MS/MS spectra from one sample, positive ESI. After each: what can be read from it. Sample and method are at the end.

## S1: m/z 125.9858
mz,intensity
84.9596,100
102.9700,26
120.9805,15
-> Probably not a sample metabolite as such: calcium adduct ion, CaC3H4NO2+. tR 299 s.

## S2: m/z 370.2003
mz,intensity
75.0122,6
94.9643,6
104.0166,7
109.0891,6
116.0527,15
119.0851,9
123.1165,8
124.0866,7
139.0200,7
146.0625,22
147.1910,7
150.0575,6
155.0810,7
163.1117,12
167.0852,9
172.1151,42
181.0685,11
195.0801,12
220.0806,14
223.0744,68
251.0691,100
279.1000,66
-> Tentative composition C22H28NO4+. This scan alone may not settle the call. tR 306 s.

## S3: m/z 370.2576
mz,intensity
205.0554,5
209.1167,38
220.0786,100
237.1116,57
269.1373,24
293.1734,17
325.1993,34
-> Ion formula C20H36NO5+; adduct and structure open. This scan alone may not settle the call. tR 295 s.

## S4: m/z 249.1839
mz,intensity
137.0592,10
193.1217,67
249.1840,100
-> Likely 3',5'-Bis(tert-butyl)-4'-hydroxyacetophenone, CC(=O)c1cc(C(C)(C)C)c(O)c(C(C)(C)C)c1 (C16H24O2, [M+H]+). tR 308 s.
Candidates for C16H24O2 [M+H]+, with the chance of each: 3',5'-Bis(tert-butyl)-4'-hydroxyacetophenone, CC(=O)c1cc(C(C)(C)C)c(O)c(C(C)(C)C)c1: 86%; 1-(3,5-dibutyl-4-hydroxyphenyl)ethanone, CCCCc1cc(C(C)=O)cc(CCCC)c1O: 4%; none of these: 10%
Peak assignments: 137.0592 C8H9O2+; 193.1217 C12H17O2+ loss of C4H8; 249.1840 C16H25O2+ precursor

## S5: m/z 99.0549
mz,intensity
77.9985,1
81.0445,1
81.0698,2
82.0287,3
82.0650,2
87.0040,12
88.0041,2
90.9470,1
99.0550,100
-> Likely formula C4H6N2O ([M+H]+, ion C4H7N2O+). tR 293 s.

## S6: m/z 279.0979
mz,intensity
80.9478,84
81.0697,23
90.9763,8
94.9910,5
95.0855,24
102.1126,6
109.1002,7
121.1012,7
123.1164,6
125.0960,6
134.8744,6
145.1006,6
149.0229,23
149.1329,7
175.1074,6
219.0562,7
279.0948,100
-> Fragments with one fitting formula: 145.1006 C11H13+, 125.0960 C8H13O+, 123.1164 C9H15+, 121.1012 C9H13+, 109.1002 C8H13+, 95.0855 C7H11+, 81.0697 C6H9+. tR 274 s.

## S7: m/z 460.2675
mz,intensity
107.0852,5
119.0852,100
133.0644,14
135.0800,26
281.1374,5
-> [M+Na]+ of C25H35N5O2; best candidate, uncertain: N=C(N)c1ccc(OCCCC2CCN(CCCOc3ccc(C(=N)N)cc3)CC2)cc1. This scan alone may not settle the call. tR 278 s.
Candidates for C25H35N5O2 [M+Na]+, with the chance of each: N=C(N)c1ccc(OCCCC2CCN(CCCOc3ccc(C(=N)N)cc3)CC2)cc1: 60%; none of these: 40%
Peak assignments: 107.0852 C8H11+; 119.0852 C9H11+; 133.0644 C9H9O+; 135.0800 C9H11O+

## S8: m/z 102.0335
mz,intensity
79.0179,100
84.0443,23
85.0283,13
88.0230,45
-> No annotation. tR 285 s.

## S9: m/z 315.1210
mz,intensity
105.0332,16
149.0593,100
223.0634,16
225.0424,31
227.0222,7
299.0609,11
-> Likely Diethylene glycol dibenzoate, O=C(OCCOCCOC(=O)c1ccccc1)c1ccccc1 (C18H18O5, [M+H]+). tR 284 s.
Candidates for C18H18O5 [M+H]+, with the chance of each: Diethylene glycol dibenzoate, O=C(OCCOCCOC(=O)c1ccccc1)c1ccccc1: 79%; none of these: 21%
Peak assignments: 105.0332 C7H5O+ benzoyl; 149.0593 C9H9O2+

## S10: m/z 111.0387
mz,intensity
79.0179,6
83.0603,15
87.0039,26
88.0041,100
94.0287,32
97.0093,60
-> Not annotated. tR 278 s.

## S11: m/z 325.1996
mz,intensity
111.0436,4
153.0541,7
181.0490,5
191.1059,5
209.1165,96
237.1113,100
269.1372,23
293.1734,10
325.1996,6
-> Likely formula C18H28O5 ([M+H]+, ion C18H29O5+). tR 294 s.
Peak assignments: 111.0436 C6H7O2+; 153.0541 C8H9O3+; 181.0490 C9H9O4+; 191.1059 C12H15O2+; 209.1165 C12H17O3+; 237.1113 C13H17O4+ loss of C5H12O; 269.1372 C14H21O5+ loss of C4H8; 293.1734 C17H25O4+ loss of CH4O; 325.1996 C18H29O5+ precursor

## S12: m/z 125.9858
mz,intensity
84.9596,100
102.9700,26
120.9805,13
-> Probably not a sample metabolite as such: calcium adduct ion, CaC3H4NO2+. tR 278 s.

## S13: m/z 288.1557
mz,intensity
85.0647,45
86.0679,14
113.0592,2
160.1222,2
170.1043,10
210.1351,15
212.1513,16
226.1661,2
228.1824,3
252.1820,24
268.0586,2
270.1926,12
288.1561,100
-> Tentative composition C15H23NNaO3+. This scan alone may not settle the call. tR 301 s.

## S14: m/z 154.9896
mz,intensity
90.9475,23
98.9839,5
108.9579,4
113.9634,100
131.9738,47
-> Reads as inorganic or metal-containing ion. tR 290 s.

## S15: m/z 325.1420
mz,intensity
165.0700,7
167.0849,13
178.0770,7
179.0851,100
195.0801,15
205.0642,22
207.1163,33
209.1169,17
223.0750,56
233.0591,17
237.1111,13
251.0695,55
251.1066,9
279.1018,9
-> Likely formula C20H20O4 ([M+H]+, ion C20H21O4+). tR 307 s.
Candidates for C20H20O4 [M+H]+, with the chance of each: CCOC(=O)C1(C(=O)OCC)Cc2ccccc2-c2ccccc21 (in silico): 6%; diethyl (E)-2,3-diphenylbut-2-enedioate, CCOC(=O)C(=C(C(=O)OCC)c1ccccc1)c1ccccc1: 4%; CCOC(=O)C1c2ccccc2-c2ccccc2C1C(=O)OCC (in silico): 3%; none of these: 87%
Peak assignments: 165.0700 C13H9+; 167.0849 C13H11+; 179.0851 C14H11+; 195.0801 C14H11O+; 205.0642 C15H9O+; 207.1163 C16H15+; 209.1169 C12H17O3+; 223.0750 C15H11O2+; 237.1111 C13H17O4+ loss of C7H4; 251.0695 C16H11O3+ loss of C4H10O; 251.1066 C17H15O2+ loss of C3H6O2; 279.1018 C18H15O3+ loss of C2H6O

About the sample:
Organism: Homo sapiens
Mass spectrometer: Q Exactive
Sample: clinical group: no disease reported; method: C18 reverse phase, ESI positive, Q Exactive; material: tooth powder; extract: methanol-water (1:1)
Data set: phase2 1000 teeth
Tags: Teeth, Stains
Accession: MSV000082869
